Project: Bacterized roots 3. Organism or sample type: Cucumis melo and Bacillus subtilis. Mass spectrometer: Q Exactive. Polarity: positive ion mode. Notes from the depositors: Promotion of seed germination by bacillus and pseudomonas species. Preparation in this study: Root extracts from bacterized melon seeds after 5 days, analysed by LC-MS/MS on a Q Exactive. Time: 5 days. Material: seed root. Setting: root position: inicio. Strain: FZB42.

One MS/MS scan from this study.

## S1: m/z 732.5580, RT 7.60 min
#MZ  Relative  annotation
81.0700  43  C6H9+
85.1013  11  C6H13+
91.0540  5  C7H7+
95.0857  47  C7H11+
96.0563  4
97.1012  9  C7H13+
105.0701  9  C8H9+
107.0854  8  C8H11+
109.1012  21  C8H13+
121.1011  5  C9H13+
123.1165  5  C9H15+
134.9816  12
137.1320  6  C10H17+
159.9862  5
169.0260  19  C4H10O5P+
175.1486  6  C13H19+
184.0732  6  C5H15NO4P+
189.1641  5  C14H21+
231.7465  5
313.2759  6
421.2418  6
575.5035  100  C37H67O4+
597.9518  6
603.5349  94  C39H71O4+
620.4657  8  C33H67NO7P+
Annotation: Likely formula C40H75O8P ([M+NH4]+, ion C40H79NO8P+). Likely class: Glycerophospholipids. This scan alone may not settle the call. Confidence 0.89.
Possible structures for C40H75O8P [M+NH4]+ (probability): CCCCCC=CCC=CCCCCCCCC(=O)OC(COC(=O)CCCCCCCCCCCCCCC)COP(=O)(O)OCCC: 0.28; CCCCCC=CCC=CCCCCCCCCCC(=O)OC(COC(=O)CCCCCCCCCCCCCCC)COP(=O)(O)OC: 0.12; CCCCCCCCC=CCCCCCCCC(=O)OCC(COP(=O)(O)OC)OC(=O)CCCCCCCC=CCCCCCCCC: 0.09; none of these: 0.51
